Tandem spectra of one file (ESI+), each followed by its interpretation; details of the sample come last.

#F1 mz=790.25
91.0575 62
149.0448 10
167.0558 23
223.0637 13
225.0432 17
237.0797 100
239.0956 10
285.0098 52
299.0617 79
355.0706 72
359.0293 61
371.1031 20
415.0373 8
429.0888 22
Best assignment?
Reads as siloxane background ion. Retention 12.7 min.

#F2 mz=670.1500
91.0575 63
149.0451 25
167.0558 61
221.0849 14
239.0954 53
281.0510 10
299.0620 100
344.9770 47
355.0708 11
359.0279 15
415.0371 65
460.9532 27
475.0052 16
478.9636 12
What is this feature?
Reads as siloxane background ion. Retention 12.5 min.

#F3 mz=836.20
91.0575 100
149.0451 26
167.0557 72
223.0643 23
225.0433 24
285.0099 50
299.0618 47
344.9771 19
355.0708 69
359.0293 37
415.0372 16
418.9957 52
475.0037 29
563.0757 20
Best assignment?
Reads as siloxane background ion. Retention 12.8 min.

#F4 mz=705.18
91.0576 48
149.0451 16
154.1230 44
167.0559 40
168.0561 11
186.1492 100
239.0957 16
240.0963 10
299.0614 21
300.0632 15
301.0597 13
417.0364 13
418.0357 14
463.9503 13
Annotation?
By mass alone: 168.0561 C10H6N3+, 154.1230 C9H16NO+. Retention 12.4 min.

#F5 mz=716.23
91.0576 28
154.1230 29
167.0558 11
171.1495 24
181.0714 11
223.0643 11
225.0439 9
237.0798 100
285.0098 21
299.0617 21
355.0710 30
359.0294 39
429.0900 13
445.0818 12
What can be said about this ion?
Reads as siloxane background ion. This scan alone may not settle the call. Retention 12.5 min.

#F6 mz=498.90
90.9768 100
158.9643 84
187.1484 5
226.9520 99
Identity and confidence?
Probably not a sample metabolite as such: salt cluster ion, C7H3O10F6Na6+. Retention 12.5 min.

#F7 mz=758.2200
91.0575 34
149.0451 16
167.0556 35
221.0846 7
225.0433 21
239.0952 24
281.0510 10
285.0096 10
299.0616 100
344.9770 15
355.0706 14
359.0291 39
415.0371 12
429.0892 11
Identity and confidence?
Reads as siloxane background ion. Retention 12.8 min.

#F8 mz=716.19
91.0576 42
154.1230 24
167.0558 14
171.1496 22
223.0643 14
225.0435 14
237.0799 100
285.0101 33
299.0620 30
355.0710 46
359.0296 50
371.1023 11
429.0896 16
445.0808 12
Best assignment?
Reads as siloxane background ion. Retention 12.5 min.

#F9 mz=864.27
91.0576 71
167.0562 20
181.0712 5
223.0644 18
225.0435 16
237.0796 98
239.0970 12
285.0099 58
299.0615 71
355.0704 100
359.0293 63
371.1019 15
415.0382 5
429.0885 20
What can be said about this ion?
Reads as siloxane background ion. Retention 12.7 min.

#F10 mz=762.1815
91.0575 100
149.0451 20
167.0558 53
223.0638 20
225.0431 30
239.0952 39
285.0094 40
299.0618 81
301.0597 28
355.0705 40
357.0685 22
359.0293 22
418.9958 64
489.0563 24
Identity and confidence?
Reads as siloxane background ion. Retention 12.6 min.

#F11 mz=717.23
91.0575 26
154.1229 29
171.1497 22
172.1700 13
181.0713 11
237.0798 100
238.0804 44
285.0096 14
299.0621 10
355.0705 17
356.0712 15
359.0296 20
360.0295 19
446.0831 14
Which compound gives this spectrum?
By mass alone: 172.1700 C10H22NO+, 171.1497 C9H19N2O+, 154.1229 C9H16NO+. Retention 12.5 min.

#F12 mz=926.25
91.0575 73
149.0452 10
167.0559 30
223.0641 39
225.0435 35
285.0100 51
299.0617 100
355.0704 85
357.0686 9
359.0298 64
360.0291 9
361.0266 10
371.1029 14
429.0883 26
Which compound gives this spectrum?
Reads as siloxane background ion. Retention 12.7 min.

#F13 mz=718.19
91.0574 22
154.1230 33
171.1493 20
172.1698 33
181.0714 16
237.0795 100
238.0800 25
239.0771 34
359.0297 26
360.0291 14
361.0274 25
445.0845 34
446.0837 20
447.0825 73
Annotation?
By mass alone: 172.1698 C10H22NO+, 171.1493 C9H19N2O+, 154.1230 C9H16NO+. Retention 12.5 min.

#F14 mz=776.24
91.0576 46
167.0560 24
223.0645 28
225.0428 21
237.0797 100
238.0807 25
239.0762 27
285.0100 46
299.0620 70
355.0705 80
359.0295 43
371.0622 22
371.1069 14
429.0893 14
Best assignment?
Reads as siloxane background ion. Retention 12.7 min.

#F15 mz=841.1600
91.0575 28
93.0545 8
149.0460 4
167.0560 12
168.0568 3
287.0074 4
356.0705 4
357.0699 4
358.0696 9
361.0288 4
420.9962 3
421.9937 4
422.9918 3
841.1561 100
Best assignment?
By mass alone: 149.0460 C6H5N4O+, 93.0545 C3H9O3+. Retention 12.7 min.

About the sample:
Source given for the study: environmental samples
Mass spectrometer: Q Exactive
Preparation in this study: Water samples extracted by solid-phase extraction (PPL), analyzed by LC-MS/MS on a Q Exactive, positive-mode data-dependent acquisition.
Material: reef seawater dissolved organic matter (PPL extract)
Extract: solid-phase extraction (PPL)
Setting: coral reef, Moorea
Study: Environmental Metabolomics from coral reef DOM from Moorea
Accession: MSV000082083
